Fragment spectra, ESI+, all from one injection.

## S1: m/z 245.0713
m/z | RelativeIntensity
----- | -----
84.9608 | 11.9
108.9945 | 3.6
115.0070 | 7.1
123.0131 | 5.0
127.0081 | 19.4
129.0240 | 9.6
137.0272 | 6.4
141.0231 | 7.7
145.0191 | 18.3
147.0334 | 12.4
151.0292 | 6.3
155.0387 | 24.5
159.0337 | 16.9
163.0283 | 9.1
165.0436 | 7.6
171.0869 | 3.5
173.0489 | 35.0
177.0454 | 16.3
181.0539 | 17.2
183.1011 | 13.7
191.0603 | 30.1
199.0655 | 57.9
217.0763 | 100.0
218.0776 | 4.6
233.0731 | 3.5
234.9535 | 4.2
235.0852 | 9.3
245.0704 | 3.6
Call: Likely metal adduct ion. This scan alone may not settle the call. (p = 0.83). It comes off at 0.9 min.

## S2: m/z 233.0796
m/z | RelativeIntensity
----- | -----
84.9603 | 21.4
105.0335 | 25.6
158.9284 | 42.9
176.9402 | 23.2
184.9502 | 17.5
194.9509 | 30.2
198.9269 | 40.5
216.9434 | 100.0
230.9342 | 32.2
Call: Likely inorganic or metal-containing ion. This scan alone may not settle the call. (p = 0.64). It comes off at 0.0 min.

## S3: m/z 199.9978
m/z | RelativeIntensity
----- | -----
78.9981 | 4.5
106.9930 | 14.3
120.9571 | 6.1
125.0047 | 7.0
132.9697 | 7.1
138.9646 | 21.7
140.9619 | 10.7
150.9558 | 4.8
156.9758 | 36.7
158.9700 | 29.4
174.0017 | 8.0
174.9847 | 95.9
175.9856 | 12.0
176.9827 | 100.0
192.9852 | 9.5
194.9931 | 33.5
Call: Likely inorganic or metal-containing ion. (p = 0.80). It comes off at 0.1 min.

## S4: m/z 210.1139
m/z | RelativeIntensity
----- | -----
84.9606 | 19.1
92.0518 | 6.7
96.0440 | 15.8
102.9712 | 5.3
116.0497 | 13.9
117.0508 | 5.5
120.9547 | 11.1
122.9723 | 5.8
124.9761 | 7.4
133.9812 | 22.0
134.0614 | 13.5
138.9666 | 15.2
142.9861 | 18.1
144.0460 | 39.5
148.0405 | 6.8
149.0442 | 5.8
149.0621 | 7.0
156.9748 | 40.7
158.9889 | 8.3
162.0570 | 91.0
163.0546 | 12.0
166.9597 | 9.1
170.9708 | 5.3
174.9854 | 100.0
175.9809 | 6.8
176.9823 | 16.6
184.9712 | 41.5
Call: Tentative composition C11H16NO3+. Some main peaks are unassigned, so the spectrum may be mixed. It comes off at 1.4 min.

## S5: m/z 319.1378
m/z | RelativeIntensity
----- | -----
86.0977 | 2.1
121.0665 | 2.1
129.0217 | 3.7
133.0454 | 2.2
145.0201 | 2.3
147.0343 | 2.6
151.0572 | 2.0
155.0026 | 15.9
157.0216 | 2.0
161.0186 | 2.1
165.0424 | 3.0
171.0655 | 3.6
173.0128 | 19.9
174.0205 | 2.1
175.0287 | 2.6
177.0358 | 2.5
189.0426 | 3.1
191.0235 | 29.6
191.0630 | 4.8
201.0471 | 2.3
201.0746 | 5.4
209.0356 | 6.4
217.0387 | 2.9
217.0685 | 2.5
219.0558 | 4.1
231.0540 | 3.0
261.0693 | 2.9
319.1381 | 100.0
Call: Tentative composition C12H24NaO8+. Another ion of the same compound would help confirm this. It comes off at 0.5 min.

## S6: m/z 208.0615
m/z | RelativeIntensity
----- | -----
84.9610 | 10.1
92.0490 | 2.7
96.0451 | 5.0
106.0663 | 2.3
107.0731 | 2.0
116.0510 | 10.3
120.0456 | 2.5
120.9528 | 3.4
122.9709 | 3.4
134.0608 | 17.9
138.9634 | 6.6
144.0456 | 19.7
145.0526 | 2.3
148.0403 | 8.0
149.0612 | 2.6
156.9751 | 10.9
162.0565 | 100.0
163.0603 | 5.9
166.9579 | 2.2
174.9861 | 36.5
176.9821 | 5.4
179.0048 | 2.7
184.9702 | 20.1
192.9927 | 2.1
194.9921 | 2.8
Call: Probably not a sample metabolite as such: calcium adduct ion, CaC7H15NO2Na+. (p = 0.70). It comes off at 1.4 min.

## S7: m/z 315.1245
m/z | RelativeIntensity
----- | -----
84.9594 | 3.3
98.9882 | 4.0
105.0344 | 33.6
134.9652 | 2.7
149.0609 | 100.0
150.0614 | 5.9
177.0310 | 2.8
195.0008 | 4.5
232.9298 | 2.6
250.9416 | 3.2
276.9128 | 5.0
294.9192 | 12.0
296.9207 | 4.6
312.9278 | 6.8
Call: [M+H]+ of C18H18O5; probably Diethylene glycol dibenzoate, O=C(OCCOCCOC(=O)c1ccccc1)c1ccccc1 or a near isomer. (p = 0.86). It comes off at 0.2 min.
Peak assignments: 105.0344 C7H5O+ | 149.0609 C9H9O2+
Chance of each structure for C18H18O5 [M+H]+: Diethylene glycol dibenzoate, O=C(OCCOCCOC(=O)c1ccccc1)c1ccccc1 (0.43) | not listed (0.57)

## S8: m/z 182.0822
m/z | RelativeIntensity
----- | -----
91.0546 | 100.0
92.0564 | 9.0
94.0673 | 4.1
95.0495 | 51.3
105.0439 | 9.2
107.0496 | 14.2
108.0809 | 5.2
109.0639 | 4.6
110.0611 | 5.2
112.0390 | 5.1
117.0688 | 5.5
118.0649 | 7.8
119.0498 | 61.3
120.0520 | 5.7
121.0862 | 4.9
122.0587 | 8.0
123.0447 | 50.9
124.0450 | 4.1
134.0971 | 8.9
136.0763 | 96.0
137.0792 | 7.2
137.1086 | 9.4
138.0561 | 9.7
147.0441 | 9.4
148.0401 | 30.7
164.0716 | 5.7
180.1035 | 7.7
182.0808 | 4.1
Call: [M+H]+ of C9H11NO3, probably Tyrosine, NC(Cc1ccc(O)cc1)C(=O)O. (p = 0.87). It comes off at 0.4 min.
Peak assignments: 91.0546 C7H7+ benzyl/tropylium | 95.0495 C6H7O+ (piece *c1ccc(O)cc1) | 107.0496 C7H7O+ hydroxybenzyl | 108.0809 C7H10N+ | 109.0639 C7H9O+ (piece *Cc1ccc(O)cc1) | 110.0611 C6H8NO+ | 112.0390 C5H6NO2+ | 118.0649 C8H8N+ | 119.0498 C8H7O+ | 122.0587 C7H8NO+ | 123.0447 C7H7O2+ | 136.0763 C8H10NO+ tyrosine immonium | 138.0561 C7H8NO2+ | 147.0441 C9H7O2+ | 148.0401 C8H6NO2+ | 164.0716 C9H10NO2+ | 182.0808 C9H12NO3+ precursor
Chance of each structure for C9H11NO3 [M+H]+: Tyrosine, NC(Cc1ccc(O)cc1)C(=O)O (0.87) | not listed (0.13)

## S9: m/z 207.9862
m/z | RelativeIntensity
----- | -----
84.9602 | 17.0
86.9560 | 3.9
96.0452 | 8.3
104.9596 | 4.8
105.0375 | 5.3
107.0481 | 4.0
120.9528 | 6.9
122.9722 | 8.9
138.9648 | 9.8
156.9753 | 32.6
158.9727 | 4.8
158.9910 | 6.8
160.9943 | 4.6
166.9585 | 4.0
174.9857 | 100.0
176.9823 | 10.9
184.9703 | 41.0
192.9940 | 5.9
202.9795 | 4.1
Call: Likely inorganic or metal-containing ion. (p = 0.80). It comes off at 1.4 min.

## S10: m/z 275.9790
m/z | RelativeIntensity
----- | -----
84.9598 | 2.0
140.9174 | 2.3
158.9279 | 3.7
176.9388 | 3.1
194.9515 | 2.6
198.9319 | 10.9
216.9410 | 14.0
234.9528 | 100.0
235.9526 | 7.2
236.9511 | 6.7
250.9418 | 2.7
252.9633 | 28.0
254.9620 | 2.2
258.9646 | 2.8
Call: Likely inorganic or metal-containing ion. (p = 0.80). It comes off at 0.1 min.

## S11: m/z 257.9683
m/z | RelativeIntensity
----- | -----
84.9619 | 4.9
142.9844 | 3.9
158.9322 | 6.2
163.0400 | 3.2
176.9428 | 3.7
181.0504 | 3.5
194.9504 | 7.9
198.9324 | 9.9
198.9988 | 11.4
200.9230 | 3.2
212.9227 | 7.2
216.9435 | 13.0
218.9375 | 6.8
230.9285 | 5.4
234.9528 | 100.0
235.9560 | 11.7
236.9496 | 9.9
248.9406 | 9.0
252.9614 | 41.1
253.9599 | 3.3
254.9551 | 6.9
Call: Likely inorganic or metal-containing ion. (p = 0.80). It comes off at 0.1 min.

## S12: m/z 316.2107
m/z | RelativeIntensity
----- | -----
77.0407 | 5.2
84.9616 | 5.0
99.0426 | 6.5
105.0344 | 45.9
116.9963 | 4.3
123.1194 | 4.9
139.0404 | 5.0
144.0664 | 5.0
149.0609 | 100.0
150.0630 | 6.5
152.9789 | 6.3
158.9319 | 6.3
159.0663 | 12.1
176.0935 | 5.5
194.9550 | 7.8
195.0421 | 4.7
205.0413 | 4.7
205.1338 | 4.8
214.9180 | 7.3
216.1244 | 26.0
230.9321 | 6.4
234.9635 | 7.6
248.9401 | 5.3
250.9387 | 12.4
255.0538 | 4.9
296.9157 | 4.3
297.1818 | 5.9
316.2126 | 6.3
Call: Tentative composition C16H30NO5+. This scan alone may not settle the call. (p = 0.59). It comes off at 1.4 min.
Peak assignments: 99.0426 C5H7O2+ | 105.0344 C7H5O+ | 139.0404 C7H7O3+ | 144.0664 C6H10NO3+ | 149.0609 C9H9O2+ | 159.0663 C7H11O4+ | 176.0935 C7H14NO4+ | 216.1244 C10H18NO4+ | 316.2126 C16H30NO5+ precursor
Chance of each structure for C16H29NO5 [M+H]+: COC(=O)CCC(=O)OCCN1C(C)(C)CC(O)CC1(C)C (0.23) | not listed (0.77)

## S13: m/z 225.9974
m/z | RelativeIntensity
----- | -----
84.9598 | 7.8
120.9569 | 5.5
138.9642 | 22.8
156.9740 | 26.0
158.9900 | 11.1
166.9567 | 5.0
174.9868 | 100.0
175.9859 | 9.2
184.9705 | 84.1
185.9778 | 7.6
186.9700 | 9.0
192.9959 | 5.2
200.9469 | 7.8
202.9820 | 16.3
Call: Likely inorganic or metal-containing ion. (p = 0.80). It comes off at 0.1 min.

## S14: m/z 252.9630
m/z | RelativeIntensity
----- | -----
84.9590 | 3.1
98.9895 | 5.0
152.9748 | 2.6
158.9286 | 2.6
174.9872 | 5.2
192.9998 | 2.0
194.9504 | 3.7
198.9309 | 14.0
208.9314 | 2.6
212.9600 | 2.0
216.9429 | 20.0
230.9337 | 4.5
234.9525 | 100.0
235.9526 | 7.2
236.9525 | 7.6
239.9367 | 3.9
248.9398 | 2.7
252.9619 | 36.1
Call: Likely inorganic or metal-containing ion. (p = 0.80). It comes off at 0.0 min.

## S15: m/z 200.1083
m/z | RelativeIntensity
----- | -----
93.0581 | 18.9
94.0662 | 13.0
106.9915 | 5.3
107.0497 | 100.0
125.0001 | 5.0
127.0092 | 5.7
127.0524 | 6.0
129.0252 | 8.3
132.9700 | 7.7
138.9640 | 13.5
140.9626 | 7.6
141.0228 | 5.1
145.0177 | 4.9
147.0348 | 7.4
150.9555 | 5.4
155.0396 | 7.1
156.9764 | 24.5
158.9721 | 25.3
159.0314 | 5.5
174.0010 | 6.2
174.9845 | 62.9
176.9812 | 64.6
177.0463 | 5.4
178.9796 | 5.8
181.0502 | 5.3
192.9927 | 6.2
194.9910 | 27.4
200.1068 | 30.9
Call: C13H14NO+; most likely C13H13NO as [M+H]+. No structure assigned. Some main peaks are unassigned, so the spectrum may be mixed. It comes off at 1.0 min.

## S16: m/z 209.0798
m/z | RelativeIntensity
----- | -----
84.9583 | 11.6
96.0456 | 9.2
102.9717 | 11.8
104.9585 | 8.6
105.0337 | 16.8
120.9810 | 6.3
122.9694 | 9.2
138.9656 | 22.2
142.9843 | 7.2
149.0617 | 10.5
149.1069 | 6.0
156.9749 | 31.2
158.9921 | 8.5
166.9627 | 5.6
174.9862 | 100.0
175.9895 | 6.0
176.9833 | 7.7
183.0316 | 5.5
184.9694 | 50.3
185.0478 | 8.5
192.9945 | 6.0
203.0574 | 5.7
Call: Likely inorganic or metal-containing ion. (p = 0.80). It comes off at 1.2 min.

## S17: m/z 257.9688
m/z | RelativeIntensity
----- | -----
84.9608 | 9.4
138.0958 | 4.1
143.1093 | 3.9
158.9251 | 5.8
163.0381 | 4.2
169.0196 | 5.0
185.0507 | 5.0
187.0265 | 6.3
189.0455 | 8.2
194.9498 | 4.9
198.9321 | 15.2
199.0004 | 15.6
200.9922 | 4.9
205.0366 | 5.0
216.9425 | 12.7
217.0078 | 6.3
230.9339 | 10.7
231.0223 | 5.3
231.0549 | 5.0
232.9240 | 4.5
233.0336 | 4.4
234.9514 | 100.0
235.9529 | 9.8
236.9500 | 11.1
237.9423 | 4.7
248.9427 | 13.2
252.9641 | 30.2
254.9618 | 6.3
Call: Likely inorganic or metal-containing ion. This scan alone may not settle the call. (p = 0.69). It comes off at 1.3 min.

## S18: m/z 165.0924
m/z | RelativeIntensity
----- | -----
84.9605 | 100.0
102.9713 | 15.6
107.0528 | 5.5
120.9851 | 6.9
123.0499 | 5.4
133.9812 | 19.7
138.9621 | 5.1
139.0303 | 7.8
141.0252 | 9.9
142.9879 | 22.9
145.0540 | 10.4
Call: C10H13O2+; most likely C10H12O2 as [M+H]+. No structure assigned. Some main peaks are unassigned, so the spectrum may be mixed. It comes off at 1.4 min.

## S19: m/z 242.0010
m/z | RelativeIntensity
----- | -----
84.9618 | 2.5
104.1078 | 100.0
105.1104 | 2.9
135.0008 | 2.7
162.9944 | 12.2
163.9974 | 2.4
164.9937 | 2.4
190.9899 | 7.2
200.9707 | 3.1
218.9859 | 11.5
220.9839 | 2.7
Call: Likely inorganic or metal-containing ion. This scan alone may not settle the call. (p = 0.72). It comes off at 0.2 min.

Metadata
Sample origin: Homo sapiens
Instrument: impact
This injection: material: Stool; method: C18 RP-UHPLC, positive mode, Bruker Maxis Impact
Study: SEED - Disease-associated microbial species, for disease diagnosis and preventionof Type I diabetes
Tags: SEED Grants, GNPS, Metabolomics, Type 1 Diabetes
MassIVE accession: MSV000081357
